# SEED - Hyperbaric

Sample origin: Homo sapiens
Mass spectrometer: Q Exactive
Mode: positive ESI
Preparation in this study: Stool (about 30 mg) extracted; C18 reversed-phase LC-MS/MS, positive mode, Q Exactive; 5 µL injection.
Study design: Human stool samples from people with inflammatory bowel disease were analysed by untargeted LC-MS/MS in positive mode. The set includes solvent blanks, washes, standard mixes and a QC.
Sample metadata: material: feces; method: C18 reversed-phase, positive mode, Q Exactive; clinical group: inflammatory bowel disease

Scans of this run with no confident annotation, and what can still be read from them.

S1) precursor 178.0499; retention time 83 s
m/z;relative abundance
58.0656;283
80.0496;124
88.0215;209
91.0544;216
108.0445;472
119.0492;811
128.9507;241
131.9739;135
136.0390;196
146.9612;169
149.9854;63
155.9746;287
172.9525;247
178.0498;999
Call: Tentative composition C9H8NO3+. Confidence 0.82.
Peak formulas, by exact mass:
m/z 178.0498 C9H8NO3+ precursor
m/z 136.0390 C7H6NO2+ (C2H2O lost)
m/z 119.0492 C8H7O+ (CHNO2 lost)
m/z 108.0445 C6H6NO+ (C3H2O2 lost)
m/z 91.0544 C7H7+ (C2HNO3 lost)
m/z 80.0496 C5H6N+ (C4H2O3 lost)
Candidates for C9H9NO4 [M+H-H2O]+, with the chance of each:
N-Acetyl Mesalazine, CC(=O)Nc1ccc(O)c(C(=O)O)c1 0.30
something else 0.70

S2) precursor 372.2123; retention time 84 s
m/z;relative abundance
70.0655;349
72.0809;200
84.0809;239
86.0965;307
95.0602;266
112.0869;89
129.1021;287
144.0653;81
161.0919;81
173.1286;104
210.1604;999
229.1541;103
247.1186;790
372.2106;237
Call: Tentative composition C17H30N3O6+. This ion alone may not settle the call. Confidence 0.63.
Peak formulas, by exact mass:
m/z 372.2106 C17H30N3O6+ precursor
m/z 247.1186 C11H19O6+
m/z 229.1541 C11H21N2O3+
m/z 210.1604 C11H20N3O+
m/z 173.1286 C8H17N2O2+
m/z 161.0919 C6H13N2O3+
m/z 144.0653 C6H10NO3+
m/z 129.1021 C6H13N2O+
m/z 112.0869 C5H10N3+
m/z 95.0602 C5H7N2+
m/z 86.0965 C5H12N+
m/z 84.0809 C5H10N+
m/z 72.0809 C4H10N+
m/z 70.0655 C4H8N+

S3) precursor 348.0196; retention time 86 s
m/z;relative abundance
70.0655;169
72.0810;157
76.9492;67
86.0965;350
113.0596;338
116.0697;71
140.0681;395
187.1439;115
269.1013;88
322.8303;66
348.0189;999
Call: Tentative composition C11H11N5NaO3S2+. This ion alone may not settle the call.

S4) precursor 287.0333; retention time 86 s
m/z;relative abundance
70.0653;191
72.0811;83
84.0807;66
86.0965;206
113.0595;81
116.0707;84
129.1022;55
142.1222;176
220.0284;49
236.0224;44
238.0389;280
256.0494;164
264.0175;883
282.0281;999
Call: By mass alone: 113.0595 C6H9O2+, 86.0965 C5H12N+, 84.0807 C5H10N+, 72.0811 C4H10N+, 70.0653 C4H8N+. No formula scored well. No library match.

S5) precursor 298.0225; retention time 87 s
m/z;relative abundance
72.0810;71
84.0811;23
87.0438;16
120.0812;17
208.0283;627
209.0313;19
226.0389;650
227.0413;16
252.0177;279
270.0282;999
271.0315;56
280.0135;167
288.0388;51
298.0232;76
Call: Precursor loses CO to 270.0282, CH2O2 to 252.0177. By mass alone: 72.0810 C4H10N+. No formula scored well. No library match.

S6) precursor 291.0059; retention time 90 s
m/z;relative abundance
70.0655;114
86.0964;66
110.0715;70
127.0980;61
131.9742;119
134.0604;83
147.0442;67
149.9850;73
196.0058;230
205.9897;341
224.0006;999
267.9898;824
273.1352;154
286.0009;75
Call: By mass alone: 86.0964 C5H12N+, 70.0655 C4H8N+. No formula scored well. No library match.

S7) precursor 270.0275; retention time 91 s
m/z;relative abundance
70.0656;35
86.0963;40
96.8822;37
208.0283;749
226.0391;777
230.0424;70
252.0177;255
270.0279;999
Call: Precursor loses H2O to 252.0177, CO2 to 226.0391. By mass alone: 86.0963 C5H12N+. No formula scored well. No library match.

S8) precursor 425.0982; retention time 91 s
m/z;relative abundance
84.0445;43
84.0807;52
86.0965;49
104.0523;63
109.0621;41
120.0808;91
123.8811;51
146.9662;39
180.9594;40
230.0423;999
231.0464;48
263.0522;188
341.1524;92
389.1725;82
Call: By mass alone: 120.0808 C8H10N+, 84.0807 C5H10N+. No formula scored well. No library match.

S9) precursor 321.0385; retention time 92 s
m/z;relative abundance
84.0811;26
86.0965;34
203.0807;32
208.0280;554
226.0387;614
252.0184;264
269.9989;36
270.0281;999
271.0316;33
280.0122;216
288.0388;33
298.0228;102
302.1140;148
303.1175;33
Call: Candidate ion formulas, none certain: C10H13N2O8S+, score 0.30. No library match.

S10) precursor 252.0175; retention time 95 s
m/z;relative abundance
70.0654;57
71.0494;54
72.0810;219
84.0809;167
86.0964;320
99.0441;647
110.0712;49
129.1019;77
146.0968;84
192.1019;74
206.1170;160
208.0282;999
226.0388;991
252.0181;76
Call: Precursor loses CO2 to 208.0282. By mass alone: 99.0441 C5H7O2+, 84.0809 C5H10N+, 71.0494 C4H7O+, 70.0654 C4H8N+. No formula scored well. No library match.

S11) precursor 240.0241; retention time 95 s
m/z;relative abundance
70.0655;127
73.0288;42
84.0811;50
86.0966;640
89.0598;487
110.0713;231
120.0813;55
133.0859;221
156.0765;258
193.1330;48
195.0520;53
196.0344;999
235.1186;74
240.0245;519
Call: Precursor loses CO2 to 196.0344. No formula scored well. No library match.

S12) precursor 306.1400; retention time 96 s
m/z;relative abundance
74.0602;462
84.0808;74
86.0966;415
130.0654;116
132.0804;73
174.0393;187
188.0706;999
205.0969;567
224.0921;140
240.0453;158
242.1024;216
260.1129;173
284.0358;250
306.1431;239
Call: By mass alone: 86.0966 C5H12N+, 84.0808 C5H10N+, 74.0602 C3H8NO+. No formula scored well. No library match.

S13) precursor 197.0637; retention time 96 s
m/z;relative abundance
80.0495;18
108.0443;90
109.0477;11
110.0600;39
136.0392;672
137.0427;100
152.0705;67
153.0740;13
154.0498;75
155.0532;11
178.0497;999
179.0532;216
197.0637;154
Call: C9H10NO4+; most likely C9H9NO4 as [M+H]+. No structure assigned. The selected precursor is its M+1 isotope peak. Confidence 0.93.

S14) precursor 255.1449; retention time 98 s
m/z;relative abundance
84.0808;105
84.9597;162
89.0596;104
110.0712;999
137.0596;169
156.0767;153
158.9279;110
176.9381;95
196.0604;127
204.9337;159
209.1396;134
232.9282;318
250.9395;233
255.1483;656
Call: Precursor loses CH2O2 to 209.1396. By mass alone: 156.0767 C6H10N3O2+, 110.0712 C5H8N3+, 89.0596 C4H9O2+, 84.0808 C5H10N+. No formula scored well. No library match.

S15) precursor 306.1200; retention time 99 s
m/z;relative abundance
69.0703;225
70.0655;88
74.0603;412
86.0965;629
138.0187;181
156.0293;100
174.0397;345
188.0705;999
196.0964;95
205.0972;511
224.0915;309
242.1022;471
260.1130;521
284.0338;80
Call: By mass alone: 174.0397 C6H8NO5+, 156.0293 C6H6NO4+, 86.0965 C5H12N+, 74.0603 C3H8NO+, 70.0655 C4H8N+, 69.0703 C5H9+. No formula scored well. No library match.
